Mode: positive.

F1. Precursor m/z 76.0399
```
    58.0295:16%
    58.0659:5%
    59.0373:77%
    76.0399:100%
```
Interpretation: Best ion formula, uncertain: C2H6NO2+. Estimated probability 0.67. It comes off at 10.2 min.
Peaks: m/z 58.0295 C2H4NO+ | m/z 76.0399 precursor
Chance of each structure for C2H5NO2 [M+H]+: N,N-dihydroxyethenamine, C=CN(O)O (11%) | Glycine, NCC(=O)O (8%) | Nitroethane, CC[N+](=O)[O-] (6%) | 2-hydroxyacetamide, NC(=O)CO (5%) | Acetohydroxamic acid, CC(=O)NO (4%) | none of these (66%)

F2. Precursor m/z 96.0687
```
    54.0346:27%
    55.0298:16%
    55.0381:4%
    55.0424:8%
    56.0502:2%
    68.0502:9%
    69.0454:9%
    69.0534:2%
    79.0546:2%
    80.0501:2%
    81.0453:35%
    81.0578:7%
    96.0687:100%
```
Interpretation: Fragments with one fitting formula: 81.0453 C4H5N2+, 80.0501 C5H6N+, 69.0454 C3H5N2+, 68.0502 C4H6N+, 56.0502 C3H6N+, 55.0298 C2H3N2+, 54.0346 C3H4N+. It comes off at 10.4 min.

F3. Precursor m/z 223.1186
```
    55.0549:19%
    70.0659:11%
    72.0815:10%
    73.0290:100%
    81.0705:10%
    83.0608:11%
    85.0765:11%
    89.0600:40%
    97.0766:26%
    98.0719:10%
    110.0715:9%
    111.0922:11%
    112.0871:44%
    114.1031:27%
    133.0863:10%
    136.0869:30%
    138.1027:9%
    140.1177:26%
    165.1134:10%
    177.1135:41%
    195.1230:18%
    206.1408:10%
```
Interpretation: Losses from the precursor: CH2O2 to 177.1135. Ranked ion formulas (unconfirmed): C10H15N4O2+ (83% of fragment height). If C10H15N4O2+: assigned ions: 165.1134 C8H13N4+, 140.1177 C7H14N3+, 138.1027 C7H12N3+, 136.0869 C7H10N3+, 114.1031 C5H12N3+, 112.0871 C5H10N3+, 111.0922 C6H11N2+, 110.0715 C5H8N3+, 98.0719 C4H8N3+, 97.0766 C5H9N2+, 85.0765 C4H9N2+, 83.0608 C4H7N2+, 81.0705 C6H9+, 73.0290 C3H5O2+, 72.0815 C4H10N+, 70.0659 C4H8N+, 55.0549 C4H7+. It comes off at 10.4 min.

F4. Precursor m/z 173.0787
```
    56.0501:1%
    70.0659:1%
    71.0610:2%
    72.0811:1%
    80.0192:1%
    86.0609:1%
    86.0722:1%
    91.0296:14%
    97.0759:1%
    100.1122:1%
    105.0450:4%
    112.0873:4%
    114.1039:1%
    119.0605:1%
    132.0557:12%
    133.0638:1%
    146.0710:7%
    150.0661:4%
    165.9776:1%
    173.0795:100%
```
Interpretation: Fragments with one fitting formula: 119.0605 C7H7N2+, 112.0873 C5H10N3+, 105.0450 C6H5N2+, 97.0759 C5H9N2+, 91.0296 C5H3N2+, 71.0610 C3H7N2+, 70.0659 C4H8N+, 56.0501 C3H6N+. It comes off at 10.1 min.

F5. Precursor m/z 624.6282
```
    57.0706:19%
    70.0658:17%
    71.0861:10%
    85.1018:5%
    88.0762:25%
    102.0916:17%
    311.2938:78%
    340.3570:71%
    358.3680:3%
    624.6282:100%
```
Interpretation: Ion formula C40H82NO3+; adduct and structure open. Class: Fatty Acyls. Estimated probability 1.00. It comes off at 10.2 min.
Peaks: m/z 57.0706 C4H9+ | m/z 70.0658 C4H8N+ | m/z 71.0861 C5H11+ | m/z 85.1018 C6H13+ | m/z 88.0762 C4H10NO+ | m/z 102.0916 C5H12NO+ | m/z 340.3570 C22H46NO+ | m/z 358.3680 C22H48NO2+ | m/z 624.6282 precursor

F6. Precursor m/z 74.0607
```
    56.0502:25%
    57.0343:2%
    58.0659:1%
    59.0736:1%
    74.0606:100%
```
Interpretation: Best ion formula, uncertain: C3H8NO+. Estimated probability 0.89. It comes off at 10.5 min.
Peaks: m/z 56.0502 C3H6N+ | m/z 57.0343 C3H5O+ | m/z 74.0606 precursor
Chance of each structure for C3H7NO [M+H]+: 2-aminoprop-2-en-1-ol, C=C(N)CO (15%) | N-Methylacetamide, CNC(C)=O (11%) | Propanamide, CCC(N)=O (9%) | 3-aminoprop-2-en-1-ol, NC=CCO (8%) | Aminoacetone, CC(=O)CN (7%) | none of these (50%)

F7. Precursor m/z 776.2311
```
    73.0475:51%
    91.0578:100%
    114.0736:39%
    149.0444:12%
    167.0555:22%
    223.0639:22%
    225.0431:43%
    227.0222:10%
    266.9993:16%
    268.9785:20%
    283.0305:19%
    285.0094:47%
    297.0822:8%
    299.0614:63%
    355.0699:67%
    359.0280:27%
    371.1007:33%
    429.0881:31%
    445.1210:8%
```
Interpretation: Reads as siloxane background ion. Estimated probability 0.95. It comes off at 10.1 min.

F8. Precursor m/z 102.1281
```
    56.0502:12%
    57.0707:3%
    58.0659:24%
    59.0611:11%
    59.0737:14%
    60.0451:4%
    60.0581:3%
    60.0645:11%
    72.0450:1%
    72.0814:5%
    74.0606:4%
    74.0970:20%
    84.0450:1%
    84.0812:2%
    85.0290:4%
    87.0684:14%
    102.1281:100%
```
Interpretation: [M+H]+ of C6H15N; best candidate, uncertain: Triethylamine, CCN(CC)CC. Class: Organonitrogen compounds. Estimated probability 0.57. It comes off at 10.2 min.
Peaks: m/z 57.0707 C4H9+ | m/z 58.0659 C3H8N+ | m/z 72.0814 C4H10N+ | m/z 74.0970 C4H12N+ | m/z 102.1281 precursor
Chance of each structure for C6H15N [M+H]+: Triethylamine, CCN(CC)CC (57%) | N,N-dimethylbutylamine, CCCCN(C)C (4%) | hexylamine, CCCCCCN (3%) | none of these (36%)

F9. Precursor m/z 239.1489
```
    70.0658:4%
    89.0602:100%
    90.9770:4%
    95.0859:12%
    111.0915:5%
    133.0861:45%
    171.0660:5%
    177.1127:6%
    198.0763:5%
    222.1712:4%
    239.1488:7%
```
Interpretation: Likely pentaethylene glycol, OCCOCCOCCOCCOCCO (C10H22O6, [M+H]+). Class: Organooxygen compounds. Estimated probability 0.87. It comes off at 10.5 min.
Peaks: m/z 89.0602 C4H9O2+ (piece *CCOCCO) | m/z 95.0859 C7H11+ | m/z 133.0861 C6H13O3+ (piece *CCOCCOCCO) | m/z 177.1127 C8H17O4+ (piece *CCOCCOCCOCCO) | m/z 239.1488 precursor
Chance of each structure for C10H22O6 [M+H]+: pentaethylene glycol, OCCOCCOCCOCCOCCO (87%) | none of these (13%)

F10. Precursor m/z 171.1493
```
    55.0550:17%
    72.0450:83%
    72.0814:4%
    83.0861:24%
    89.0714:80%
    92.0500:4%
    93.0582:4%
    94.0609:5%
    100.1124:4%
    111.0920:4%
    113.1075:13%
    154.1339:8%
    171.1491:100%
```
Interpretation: C9H19N2O+; most likely C9H18N2O as [M+H]+. No structure assigned. Estimated probability 0.89. It comes off at 10.1 min.
Peaks: m/z 55.0550 C4H7+ | m/z 72.0450 C3H6NO+ | m/z 72.0814 C4H10N+ | m/z 83.0861 C6H11+ | m/z 89.0714 C3H9N2O+ | m/z 92.0500 C6H6N+ | m/z 100.1124 C6H14N+ | m/z 111.0920 C6H11N2+ | m/z 113.1075 C6H13N2+ | m/z 171.1491 precursor
Chance of each structure for C9H18N2O [M+H]+: 3-Cyclohexyl-1,1-dimethylurea, CN(C)C(=O)NC1CCCCC1 (27%) | none of these (73%)

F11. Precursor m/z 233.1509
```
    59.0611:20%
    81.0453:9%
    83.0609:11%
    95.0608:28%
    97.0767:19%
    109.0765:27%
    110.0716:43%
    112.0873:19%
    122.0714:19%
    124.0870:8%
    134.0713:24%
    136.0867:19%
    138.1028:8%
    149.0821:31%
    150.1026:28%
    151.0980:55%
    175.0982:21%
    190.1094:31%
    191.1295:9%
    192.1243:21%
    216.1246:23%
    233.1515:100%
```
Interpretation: Ion formula C11H17N6+; adduct and structure open. A better scan would help confirm this. Estimated probability 0.91. It comes off at 10.2 min.
Peaks: m/z 59.0611 C2H7N2+ | m/z 81.0453 C4H5N2+ | m/z 83.0609 C4H7N2+ | m/z 95.0608 C5H7N2+ | m/z 97.0767 C5H9N2+ | m/z 109.0765 C6H9N2+ | m/z 110.0716 C5H8N3+ | m/z 112.0873 C5H10N3+ | m/z 122.0714 C6H8N3+ | m/z 124.0870 C6H10N3+ | m/z 134.0713 C7H8N3+ | m/z 136.0867 C7H10N3+ | m/z 138.1028 C7H12N3+ | m/z 149.0821 C7H9N4+ | m/z 150.1026 C8H12N3+ | m/z 151.0980 C7H11N4+ | m/z 175.0982 C9H11N4+ | m/z 190.1094 C9H12N5+ | m/z 191.1295 C10H15N4+ | m/z 192.1243 C9H14N5+ | m/z 216.1246 C11H14N5+ | m/z 233.1515 precursor

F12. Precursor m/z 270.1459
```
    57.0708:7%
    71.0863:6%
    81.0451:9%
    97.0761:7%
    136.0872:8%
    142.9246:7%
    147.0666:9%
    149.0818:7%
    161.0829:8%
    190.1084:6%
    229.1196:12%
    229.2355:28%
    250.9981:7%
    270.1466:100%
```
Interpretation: Fragments with one fitting formula: 136.0872 C7H10N3+, 97.0761 C5H9N2+, 81.0451 C4H5N2+, 71.0863 C5H11+. It comes off at 10.4 min.

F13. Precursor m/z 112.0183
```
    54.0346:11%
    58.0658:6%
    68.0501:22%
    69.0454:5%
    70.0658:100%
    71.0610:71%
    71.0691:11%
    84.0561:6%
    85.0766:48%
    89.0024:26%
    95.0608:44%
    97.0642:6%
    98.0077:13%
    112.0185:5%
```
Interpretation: Not annotated. It comes off at 10.2 min.

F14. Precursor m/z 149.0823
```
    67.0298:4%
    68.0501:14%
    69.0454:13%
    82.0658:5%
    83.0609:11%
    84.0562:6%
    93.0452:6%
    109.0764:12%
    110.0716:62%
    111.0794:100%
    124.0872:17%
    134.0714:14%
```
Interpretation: Best ion formula, uncertain: C7H9N4+. It comes off at 10.4 min.

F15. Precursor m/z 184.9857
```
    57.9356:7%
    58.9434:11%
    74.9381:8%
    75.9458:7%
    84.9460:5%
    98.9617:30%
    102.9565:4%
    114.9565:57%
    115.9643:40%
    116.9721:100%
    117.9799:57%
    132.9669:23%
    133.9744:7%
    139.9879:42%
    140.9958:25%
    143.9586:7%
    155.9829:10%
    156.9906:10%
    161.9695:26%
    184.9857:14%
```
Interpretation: Reads as inorganic or metal-containing ion. Estimated probability 0.80. It comes off at 10.4 min.

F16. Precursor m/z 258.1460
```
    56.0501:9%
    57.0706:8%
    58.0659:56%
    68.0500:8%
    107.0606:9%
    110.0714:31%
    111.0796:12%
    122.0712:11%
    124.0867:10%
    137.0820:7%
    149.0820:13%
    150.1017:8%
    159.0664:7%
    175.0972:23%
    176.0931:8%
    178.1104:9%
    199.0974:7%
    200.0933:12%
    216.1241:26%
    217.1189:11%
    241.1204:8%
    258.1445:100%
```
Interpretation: Losses from the precursor: NH3 to 241.1204. Fragments with one fitting formula: 124.0867 C6H10N3+, 122.0712 C6H8N3+, 110.0714 C5H8N3+, 107.0606 C6H7N2+, 68.0500 C4H6N+, 58.0659 C3H8N+, 57.0706 C4H9+, 56.0501 C3H6N+. Often a marker: 110.0714 (histidine immonium); isomers are possible. Ranked ion formulas (unconfirmed): C11H20N3O4+ (79% of fragment height). It comes off at 10.4 min.

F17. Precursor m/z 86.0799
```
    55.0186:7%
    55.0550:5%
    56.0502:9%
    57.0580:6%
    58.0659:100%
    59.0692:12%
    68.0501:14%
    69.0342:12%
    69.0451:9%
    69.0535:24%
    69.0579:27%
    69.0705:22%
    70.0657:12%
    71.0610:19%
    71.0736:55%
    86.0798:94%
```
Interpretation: Losses from the precursor: NH3 to 69.0535. It comes off at 10.3 min.

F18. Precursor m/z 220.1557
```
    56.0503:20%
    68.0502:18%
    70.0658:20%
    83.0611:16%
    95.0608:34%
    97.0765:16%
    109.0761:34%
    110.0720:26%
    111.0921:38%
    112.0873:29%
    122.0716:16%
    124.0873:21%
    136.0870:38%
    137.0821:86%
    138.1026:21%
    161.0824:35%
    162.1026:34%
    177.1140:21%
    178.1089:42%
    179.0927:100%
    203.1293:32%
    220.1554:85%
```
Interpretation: Best ion formula, uncertain: C11H18N5+. Estimated probability 0.52. It comes off at 10.5 min.
Peaks: m/z 56.0503 C3H6N+ | m/z 68.0502 C4H6N+ | m/z 70.0658 C4H8N+ | m/z 83.0611 C4H7N2+ | m/z 95.0608 C5H7N2+ | m/z 97.0765 C5H9N2+ | m/z 109.0761 C6H9N2+ | m/z 110.0720 C5H8N3+ | m/z 111.0921 C6H11N2+ | m/z 112.0873 C5H10N3+ | m/z 122.0716 C6H8N3+ | m/z 124.0873 C6H10N3+ | m/z 136.0870 C7H10N3+ | m/z 137.0821 C6H9N4+ | m/z 138.1026 C7H12N3+ | m/z 161.0824 C8H9N4+ | m/z 162.1026 C9H12N3+ | m/z 178.1089 C8H12N5+ | m/z 203.1293 C11H15N4+ | m/z 220.1554 precursor

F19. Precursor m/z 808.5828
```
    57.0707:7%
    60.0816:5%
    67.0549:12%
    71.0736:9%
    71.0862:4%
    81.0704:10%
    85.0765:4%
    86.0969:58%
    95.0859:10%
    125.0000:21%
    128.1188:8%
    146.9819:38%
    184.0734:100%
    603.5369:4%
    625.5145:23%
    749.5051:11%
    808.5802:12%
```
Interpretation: Best ion formula, uncertain: C44H84NNaO8P+. Estimated probability 0.52. It comes off at 10.1 min.
Peaks: m/z 57.0707 C4H9+ | m/z 60.0816 C3H10N+ | m/z 67.0549 C5H7+ | m/z 71.0862 C5H11+ | m/z 81.0704 C6H9+ | m/z 86.0969 C5H12N+ | m/z 95.0859 C7H11+ | m/z 146.9819 C2H5NaO4P+ | m/z 603.5369 C39H71O4+ | m/z 808.5802 precursor

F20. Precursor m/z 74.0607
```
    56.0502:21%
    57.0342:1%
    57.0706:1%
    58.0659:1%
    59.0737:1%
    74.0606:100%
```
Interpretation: Best ion formula, uncertain: C3H8NO+. Estimated probability 0.89. It comes off at 10.1 min.
Peaks: m/z 56.0502 C3H6N+ | m/z 57.0342 C3H5O+ | m/z 74.0606 precursor
Chance of each structure for C3H7NO [M+H]+: 2-aminoprop-2-en-1-ol, C=C(N)CO (15%) | N-Methylacetamide, CNC(C)=O (11%) | Propanamide, CCC(N)=O (9%) | 3-aminoprop-2-en-1-ol, NC=CCO (8%) | Aminoacetone, CC(=O)CN (7%) | none of these (50%)

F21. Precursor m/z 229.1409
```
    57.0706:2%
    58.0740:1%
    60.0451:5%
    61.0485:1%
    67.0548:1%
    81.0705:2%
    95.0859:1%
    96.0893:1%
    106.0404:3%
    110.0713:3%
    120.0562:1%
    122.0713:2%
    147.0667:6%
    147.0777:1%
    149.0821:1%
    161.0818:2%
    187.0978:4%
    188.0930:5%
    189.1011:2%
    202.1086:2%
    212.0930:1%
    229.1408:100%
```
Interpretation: Fragments with one fitting formula: 122.0713 C6H8N3+, 120.0562 C6H6N3+, 110.0713 C5H8N3+, 106.0404 C5H4N3+, 57.0706 C4H9+. Often a marker: 110.0713 (histidine immonium); isomers are possible. It comes off at 10.3 min.

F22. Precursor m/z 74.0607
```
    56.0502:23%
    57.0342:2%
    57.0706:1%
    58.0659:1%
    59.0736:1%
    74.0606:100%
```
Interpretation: Best ion formula, uncertain: C3H8NO+. Estimated probability 0.89. It comes off at 10.3 min.
Peaks: m/z 56.0502 C3H6N+ | m/z 57.0342 C3H5O+ | m/z 74.0606 precursor
Chance of each structure for C3H7NO [M+H]+: 2-aminoprop-2-en-1-ol, C=C(N)CO (15%) | N-Methylacetamide, CNC(C)=O (11%) | Propanamide, CCC(N)=O (9%) | 3-aminoprop-2-en-1-ol, NC=CCO (8%) | Aminoacetone, CC(=O)CN (7%) | none of these (50%)

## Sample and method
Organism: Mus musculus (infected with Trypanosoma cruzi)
Acquired on: Q Exactive
Run details: latitude and longitude as deposited: 35.19 N, 97.44 W; health: acute Chagas disease; method: polar C18, positive mode, Q Exactive; material: blood plasma; extract: methanol (100%); treatment: vehicle
Title: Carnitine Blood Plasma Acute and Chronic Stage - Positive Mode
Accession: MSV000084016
